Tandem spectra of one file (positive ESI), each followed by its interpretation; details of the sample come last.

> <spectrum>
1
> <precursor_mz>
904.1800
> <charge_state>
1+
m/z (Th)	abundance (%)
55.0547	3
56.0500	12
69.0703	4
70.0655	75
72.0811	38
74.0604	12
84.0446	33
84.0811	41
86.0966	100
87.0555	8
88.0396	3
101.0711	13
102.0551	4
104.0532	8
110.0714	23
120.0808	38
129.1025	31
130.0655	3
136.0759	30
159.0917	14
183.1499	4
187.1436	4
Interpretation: Fragments with one fitting formula: 159.0917 C10H11N2+, 136.0759 C8H10NO+, 120.0808 C8H10N+, 110.0714 C5H8N3+, 101.0711 C4H9N2O+, 87.0555 C3H7N2O+, 86.0966 C5H12N+, 84.0811 C5H10N+, 84.0446 C4H6NO+, 74.0604 C3H8NO+, 72.0811 C4H10N+, 70.0655 C4H8N+, 56.0500 C3H6N+. Commonly read as 136.0759 (tyrosine immonium), 120.0808 (phenylalanine immonium), 110.0714 (histidine immonium), though other structures fit. Formula: undetermined. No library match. Retention 300 s.

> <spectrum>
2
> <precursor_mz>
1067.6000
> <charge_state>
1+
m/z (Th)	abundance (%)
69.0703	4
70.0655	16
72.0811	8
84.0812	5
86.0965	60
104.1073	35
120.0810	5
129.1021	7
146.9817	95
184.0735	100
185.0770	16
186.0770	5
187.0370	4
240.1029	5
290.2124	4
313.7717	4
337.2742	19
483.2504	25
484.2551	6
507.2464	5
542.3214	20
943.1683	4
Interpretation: Fragments with one fitting formula: 104.1073 C5H14NO+, 86.0965 C5H12N+, 72.0811 C4H10N+, 70.0655 C4H8N+. Commonly read as 104.1073 (choline), 70.0655 (proline immonium), though other structures fit. Formula: undetermined. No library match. Retention 350 s.

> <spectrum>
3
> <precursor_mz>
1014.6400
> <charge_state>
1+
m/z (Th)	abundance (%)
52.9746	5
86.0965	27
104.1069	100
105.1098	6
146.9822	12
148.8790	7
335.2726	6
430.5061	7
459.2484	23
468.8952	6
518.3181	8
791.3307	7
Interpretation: Fragments with one fitting formula: 104.1069 C5H14NO+, 86.0965 C5H12N+. Commonly read as 104.1069 (choline), 86.0965 (leucine or isoleucine immonium), though other structures fit. Formula: undetermined. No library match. Retention 399 s.

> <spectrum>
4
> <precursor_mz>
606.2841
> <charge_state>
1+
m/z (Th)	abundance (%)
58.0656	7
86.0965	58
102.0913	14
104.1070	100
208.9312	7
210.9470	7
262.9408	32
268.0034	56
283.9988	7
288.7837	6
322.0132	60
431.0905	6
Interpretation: Fragments with one fitting formula: 104.1070 C5H14NO+, 102.0913 C5H12NO+, 86.0965 C5H12N+, 58.0656 C3H8N+. Commonly read as 104.1070 (choline), 86.0965 (leucine or isoleucine immonium), though other structures fit. Formula: undetermined. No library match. Retention 405 s.

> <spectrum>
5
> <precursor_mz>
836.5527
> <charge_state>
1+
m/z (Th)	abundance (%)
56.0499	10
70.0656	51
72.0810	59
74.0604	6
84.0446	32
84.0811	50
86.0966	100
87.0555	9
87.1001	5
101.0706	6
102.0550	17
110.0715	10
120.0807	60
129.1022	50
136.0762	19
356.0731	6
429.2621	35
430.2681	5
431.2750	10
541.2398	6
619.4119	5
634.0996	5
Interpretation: Fragments with one fitting formula: 136.0762 C8H10NO+, 120.0807 C8H10N+, 110.0715 C5H8N3+, 102.0550 C4H8NO2+, 101.0706 C4H9N2O+, 87.0555 C3H7N2O+, 86.0966 C5H12N+, 84.0811 C5H10N+, 84.0446 C4H6NO+, 74.0604 C3H8NO+, 72.0810 C4H10N+, 70.0656 C4H8N+, 56.0499 C3H6N+. Commonly read as 136.0762 (tyrosine immonium), 120.0807 (phenylalanine immonium), 86.0966 (leucine or isoleucine immonium), though other structures fit. Formula: undetermined. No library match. Retention 272 s.

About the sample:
Source: Mus musculus
Mass spectrometer: Q Exactive
Study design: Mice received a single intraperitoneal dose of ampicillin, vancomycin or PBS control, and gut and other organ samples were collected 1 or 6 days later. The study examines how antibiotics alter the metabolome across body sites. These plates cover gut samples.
Extract: methanol-water (1:1)
Material: duodenum
Method: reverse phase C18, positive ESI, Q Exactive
Project: ABX 3D Mouse Plates 1-16
